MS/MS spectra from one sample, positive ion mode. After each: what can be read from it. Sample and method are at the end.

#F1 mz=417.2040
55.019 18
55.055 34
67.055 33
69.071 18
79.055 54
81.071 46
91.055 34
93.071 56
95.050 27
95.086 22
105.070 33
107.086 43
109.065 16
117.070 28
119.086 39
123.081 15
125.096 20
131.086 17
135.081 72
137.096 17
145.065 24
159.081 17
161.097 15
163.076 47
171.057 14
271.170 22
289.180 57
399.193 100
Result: Tentative composition C22H34KO5+. Collision energy 27.5.
Fragment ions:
55.019 = C3H3O+
55.055 = C4H7+
67.055 = C5H7+
69.071 = C5H9+
79.055 = C6H7+
81.071 = C6H9+
91.055 = C7H7+
93.071 = C7H9+
95.050 = C6H7O+
95.086 = C7H11+
105.070 = C8H9+
107.086 = C8H11+
109.065 = C7H9O+
117.070 = C9H9+
119.086 = C9H11+
123.081 = C8H11O+
125.096 = C8H13O+
131.086 = C10H11+
135.081 = C9H11O+
137.096 = C9H13O+
145.065 = C10H9O+
159.081 = C11H11O+
161.097 = C11H13O+
163.076 = C10H11O2+
171.057 = C10H12K+
271.170 = C18H23O2+
289.180 = C18H25O3+
399.193 = C22H32KO4+ (loss of H2O)

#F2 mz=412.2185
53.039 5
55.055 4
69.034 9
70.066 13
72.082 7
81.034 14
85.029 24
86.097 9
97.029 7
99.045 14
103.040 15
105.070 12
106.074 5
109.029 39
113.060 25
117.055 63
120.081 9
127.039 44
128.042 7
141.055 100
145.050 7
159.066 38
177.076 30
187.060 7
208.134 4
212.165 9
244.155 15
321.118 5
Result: Small ions: 159.066 C7H11O4+, 141.055 C7H9O3+, 127.039 C6H7O3+, 120.081 C8H10N+, 117.055 C5H9O3+, 113.060 C6H9O2+, 109.029 C6H5O2+, 105.070 C8H9+, 103.040 C4H7O3+, 99.045 C5H7O2+, 97.029 C5H5O2+. Collision energy 27.5.

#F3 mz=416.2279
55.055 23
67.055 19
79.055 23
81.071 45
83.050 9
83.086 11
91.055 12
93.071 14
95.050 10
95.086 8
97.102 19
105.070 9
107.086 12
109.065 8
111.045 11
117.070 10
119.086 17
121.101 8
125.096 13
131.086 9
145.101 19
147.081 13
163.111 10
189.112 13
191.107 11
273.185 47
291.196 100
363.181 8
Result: Tentative composition C20H34NO8+. Collision energy 27.5.
Fragment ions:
55.055 = C4H7+
67.055 = C5H7+
79.055 = C6H7+
81.071 = C6H9+
83.050 = C5H7O+
83.086 = C6H11+
91.055 = C7H7+
93.071 = C7H9+
95.050 = C6H7O+
95.086 = C7H11+
97.102 = C7H13+
105.070 = C8H9+
107.086 = C8H11+
109.065 = C7H9O+
111.045 = C6H7O2+
117.070 = C9H9+
119.086 = C9H11+
121.101 = C9H13+
125.096 = C8H13O+
131.086 = C10H11+
145.101 = C11H13+
147.081 = C10H11O+
163.111 = C11H15O+
189.112 = C9H17O4+
191.107 = C12H15O2+
273.185 = C18H25O2+
291.196 = C18H27O3+
363.181 = C20H27O6+ (loss of 2 H2O + NH3)

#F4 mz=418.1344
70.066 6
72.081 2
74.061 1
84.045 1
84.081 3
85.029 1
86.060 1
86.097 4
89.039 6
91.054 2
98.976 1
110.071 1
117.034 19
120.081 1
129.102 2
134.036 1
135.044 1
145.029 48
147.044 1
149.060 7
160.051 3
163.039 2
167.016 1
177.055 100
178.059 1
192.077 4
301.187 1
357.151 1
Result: [M+NH4]+ of C17H20O11; a weak lead is COc1cc(C=CC(=O)OC(C(=O)O)C(O)C(OC)C(O)C(=O)O)ccc1O or something close to it. Collision energy 27.5.
Fragment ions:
89.039 = C7H5+
117.034 = C8H5O+
145.029 = C9H5O2+
149.060 = C9H9O2+
177.055 = C10H9O3+

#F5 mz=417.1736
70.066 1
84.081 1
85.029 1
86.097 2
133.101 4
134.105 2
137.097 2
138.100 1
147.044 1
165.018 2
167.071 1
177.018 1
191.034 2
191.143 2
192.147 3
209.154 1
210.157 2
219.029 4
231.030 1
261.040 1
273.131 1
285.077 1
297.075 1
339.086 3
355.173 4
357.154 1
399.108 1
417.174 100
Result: Neutral losses: C2H4O2 to 357.154. Small ions: 167.071 C9H11O3+, 137.097 C9H13O+, 133.101 C10H13+, 85.029 C4H5O2+, 84.081 C5H10N+. Collision energy 27.5.

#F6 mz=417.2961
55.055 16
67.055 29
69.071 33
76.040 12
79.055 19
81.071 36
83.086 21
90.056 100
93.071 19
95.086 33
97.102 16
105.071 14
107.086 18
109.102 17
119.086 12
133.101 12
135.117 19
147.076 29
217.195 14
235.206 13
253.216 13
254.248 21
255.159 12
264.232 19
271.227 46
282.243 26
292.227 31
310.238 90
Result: Small ions: 147.076 C5H11N2O3+, 135.117 C10H15+, 133.101 C10H13+, 119.086 C9H11+, 109.102 C8H13+, 107.086 C8H11+, 97.102 C7H13+, 95.086 C7H11+, 90.056 C3H8NO2+, 76.040 C2H6NO2+. Candidate ion formulas, none certain: C21H41N2O6+ 0.45. Collision energy 27.5.

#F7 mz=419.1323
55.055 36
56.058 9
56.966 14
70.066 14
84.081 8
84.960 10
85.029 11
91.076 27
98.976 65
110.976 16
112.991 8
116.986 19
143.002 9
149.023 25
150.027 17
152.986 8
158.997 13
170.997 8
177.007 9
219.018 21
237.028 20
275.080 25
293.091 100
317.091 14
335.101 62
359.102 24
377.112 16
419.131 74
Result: Small ions: 149.023 C8H5O3+, 91.076 C4H11O2+, 85.029 C4H5O2+, 84.081 C5H10N+. Collision energy 27.5.

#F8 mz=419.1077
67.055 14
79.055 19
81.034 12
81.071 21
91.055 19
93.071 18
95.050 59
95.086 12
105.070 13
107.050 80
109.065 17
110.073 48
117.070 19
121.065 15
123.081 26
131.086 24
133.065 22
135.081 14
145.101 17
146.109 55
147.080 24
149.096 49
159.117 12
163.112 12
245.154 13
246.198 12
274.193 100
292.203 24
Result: Small ions: 163.112 C11H15O+, 159.117 C12H15+, 149.096 C10H13O+, 145.101 C11H13+, 135.081 C9H11O+, 131.086 C10H11+, 123.081 C8H11O+, 121.065 C8H9O+, 117.070 C9H9+, 109.065 C7H9O+, 107.050 C7H7O+, 105.070 C8H9+, 95.086 C7H11+, 95.050 C6H7O+, 93.071 C7H9+, 91.055 C7H7+, 81.034 C5H5O+, 79.055 C6H7+. Candidate ion formulas, none certain: C19H24BrN4O2+ 0.11. Collision energy 27.5.

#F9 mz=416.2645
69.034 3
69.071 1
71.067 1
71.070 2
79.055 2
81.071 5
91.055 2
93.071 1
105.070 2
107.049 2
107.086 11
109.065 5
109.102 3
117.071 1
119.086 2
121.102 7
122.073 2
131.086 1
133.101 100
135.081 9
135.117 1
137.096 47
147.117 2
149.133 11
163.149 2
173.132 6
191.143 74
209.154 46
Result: C21H38NO7+; most likely C21H34O7 as [M+NH4]+. No structure assigned. Collision energy 27.5.
Fragment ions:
81.071 = C6H9+
107.086 = C8H11+
109.065 = C7H9O+
121.102 = C9H13+
133.101 = C10H13+
135.081 = C9H11O+
137.096 = C9H13O+
149.133 = C11H17+
173.132 = C13H17+
191.143 = C13H19O+
209.154 = C13H21O2+

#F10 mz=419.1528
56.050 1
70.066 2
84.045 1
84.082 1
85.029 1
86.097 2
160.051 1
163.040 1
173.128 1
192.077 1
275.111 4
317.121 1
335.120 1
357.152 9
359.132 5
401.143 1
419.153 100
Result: Neutral losses: C2H4O2 to 359.132. Candidate ion formulas, none certain: C20H21F2N4O4+ 0.83. Top candidate: [M+H]+ of C20H20F2N4O4. Under C20H21F2N4O4+: peaks explained: 401.143 C20H19F2N4O3+, 359.132 C18H17F2N4O2+, 357.152 C19H19F2N4O+, 335.120 C20H16FN2O2+, 275.111 C14H13F2N4+, 173.128 C8H17N2O2+, 160.051 C8H6N3O+, 86.097 C5H12N+, 85.029 C4H5O2+, 84.082 C5H10N+, 84.045 C4H6NO+, 70.066 C4H8N+, 56.050 C3H6N+. Collision energy 27.5.

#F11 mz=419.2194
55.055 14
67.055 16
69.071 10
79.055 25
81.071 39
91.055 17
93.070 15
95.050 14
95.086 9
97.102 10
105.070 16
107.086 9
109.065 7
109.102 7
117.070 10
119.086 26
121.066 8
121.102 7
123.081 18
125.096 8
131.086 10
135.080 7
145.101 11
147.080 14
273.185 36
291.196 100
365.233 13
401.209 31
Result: Tentative composition C22H36KO5+. Collision energy 27.5.
Fragment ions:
55.055 = C4H7+
67.055 = C5H7+
69.071 = C5H9+
79.055 = C6H7+
81.071 = C6H9+
91.055 = C7H7+
93.070 = C7H9+
95.050 = C6H7O+
95.086 = C7H11+
97.102 = C7H13+
105.070 = C8H9+
107.086 = C8H11+
109.065 = C7H9O+
109.102 = C8H13+
117.070 = C9H9+
119.086 = C9H11+
121.066 = C8H9O+
121.102 = C9H13+
123.081 = C8H11O+
125.096 = C8H13O+
131.086 = C10H11+
135.080 = C9H11O+
145.101 = C11H13+
147.080 = C10H11O+
273.185 = C18H25O2+
291.196 = C18H27O3+
365.233 = C21H33O5+ (loss of CH3K)
401.209 = C22H34KO4+ (loss of H2O)

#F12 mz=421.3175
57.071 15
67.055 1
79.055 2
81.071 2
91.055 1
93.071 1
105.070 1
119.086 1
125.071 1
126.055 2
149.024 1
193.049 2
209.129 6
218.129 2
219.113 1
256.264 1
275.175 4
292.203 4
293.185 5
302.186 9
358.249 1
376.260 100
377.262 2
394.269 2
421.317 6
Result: Tentative composition C23H41N4O3+. Collision energy 27.5.
Fragment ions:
57.071 = C4H9+
209.129 = C11H17N2O2+
275.175 = C16H23N2O2+
292.203 = C16H26N3O2+
376.260 = C21H34N3O3+ (loss of C2H7N)
421.317 = C23H41N4O3+ precursor

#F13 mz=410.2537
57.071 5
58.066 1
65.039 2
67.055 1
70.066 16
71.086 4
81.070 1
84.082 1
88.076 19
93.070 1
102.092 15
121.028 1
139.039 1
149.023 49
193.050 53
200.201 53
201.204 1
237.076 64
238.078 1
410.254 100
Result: C22H36NO6+; most likely C22H35NO6 as [M+H]+. No structure assigned. Collision energy 27.5.
Fragment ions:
57.071 = C4H9+
70.066 = C4H8N+
71.086 = C5H11+
88.076 = C4H10NO+
102.092 = C5H12NO+
149.023 = C8H5O3+
193.050 = C10H9O4+
200.201 = C12H26NO+
237.076 = C12H13O5+
410.254 = C22H36NO6+ precursor
Chance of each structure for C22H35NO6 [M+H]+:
0.16 CCCCCCCCN(CCO)CCOC(=O)c1ccc(C(=O)OCCO)cc1 (in silico)
0.84 not listed

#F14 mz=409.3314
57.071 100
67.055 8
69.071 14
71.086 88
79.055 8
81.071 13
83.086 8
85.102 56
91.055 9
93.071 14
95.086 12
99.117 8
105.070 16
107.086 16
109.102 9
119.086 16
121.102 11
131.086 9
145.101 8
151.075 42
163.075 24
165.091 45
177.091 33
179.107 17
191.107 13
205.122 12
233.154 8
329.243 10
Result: Small ions: 145.101 C11H13+, 131.086 C10H11+, 121.102 C9H13+, 119.086 C9H11+, 109.102 C8H13+, 107.086 C8H11+, 105.070 C8H9+, 99.117 C7H15+, 95.086 C7H11+, 93.071 C7H9+, 91.055 C7H7+, 85.102 C6H13+, 83.086 C6H11+, 81.071 C6H9+, 67.055 C5H7+. Collision energy 27.5.

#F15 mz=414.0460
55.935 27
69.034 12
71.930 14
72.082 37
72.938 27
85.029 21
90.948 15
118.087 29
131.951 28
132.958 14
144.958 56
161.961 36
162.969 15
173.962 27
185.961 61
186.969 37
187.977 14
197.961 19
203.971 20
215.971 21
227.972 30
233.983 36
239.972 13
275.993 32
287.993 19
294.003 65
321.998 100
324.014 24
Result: Likely inorganic or metal-containing ion. Collision energy 27.5.

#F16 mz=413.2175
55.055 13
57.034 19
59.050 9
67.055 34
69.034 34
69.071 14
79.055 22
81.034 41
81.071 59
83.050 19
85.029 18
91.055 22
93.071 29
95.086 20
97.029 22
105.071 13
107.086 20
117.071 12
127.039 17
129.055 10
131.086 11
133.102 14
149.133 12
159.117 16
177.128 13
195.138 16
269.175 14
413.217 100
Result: Small ions: 159.117 C12H15+, 149.133 C11H17+, 133.102 C10H13+, 131.086 C10H11+, 129.055 C6H9O3+, 127.039 C6H7O3+, 117.071 C9H9+, 107.086 C8H11+, 105.071 C8H9+, 97.029 C5H5O2+, 95.086 C7H11+, 93.071 C7H9+, 91.055 C7H7+, 83.050 C5H7O+. Collision energy 27.5.

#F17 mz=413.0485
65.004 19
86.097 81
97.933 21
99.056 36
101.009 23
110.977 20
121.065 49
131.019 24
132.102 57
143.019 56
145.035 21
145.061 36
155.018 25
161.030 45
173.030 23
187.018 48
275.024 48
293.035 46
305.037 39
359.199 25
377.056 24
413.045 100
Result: Small ions: 145.061 C5H9N2O3+, 132.102 C6H14NO2+, 121.065 C8H9O+, 99.056 C4H7N2O+, 86.097 C5H12N+. Collision energy 27.5.

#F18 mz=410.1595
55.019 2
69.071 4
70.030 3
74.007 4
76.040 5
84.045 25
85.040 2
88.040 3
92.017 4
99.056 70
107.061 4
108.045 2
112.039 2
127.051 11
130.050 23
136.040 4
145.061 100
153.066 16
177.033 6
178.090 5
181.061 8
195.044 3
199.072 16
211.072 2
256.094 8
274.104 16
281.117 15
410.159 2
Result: Neutral losses: C5H7NO3 to 281.117. Small ions: 153.066 C7H9N2O2+, 145.061 C5H9N2O3+, 130.050 C5H8NO3+, 127.051 C5H7N2O2+, 99.056 C4H7N2O+, 84.045 C4H6NO+. Candidate ion formulas, none certain: C15H28N3O8S+ 0.12. Collision energy 27.5.

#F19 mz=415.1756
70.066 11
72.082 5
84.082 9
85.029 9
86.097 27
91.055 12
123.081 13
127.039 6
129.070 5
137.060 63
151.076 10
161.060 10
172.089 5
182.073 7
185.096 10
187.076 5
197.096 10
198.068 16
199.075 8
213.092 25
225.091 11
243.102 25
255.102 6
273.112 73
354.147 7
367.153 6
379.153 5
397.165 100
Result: Neutral losses: H2O to 397.165. Small ions: 151.076 C9H11O2+, 129.070 C10H9+, 127.039 C6H7O3+, 123.081 C8H11O+, 91.055 C7H7+, 86.097 C5H12N+, 85.029 C4H5O2+, 84.082 C5H10N+. Collision energy 27.5.

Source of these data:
Organism listed for the study: Begonia cucullata
Instrument: Q Exactive
Data set: Reference metabolome of Begonia cucullata, several tissues, redundant spectra removed
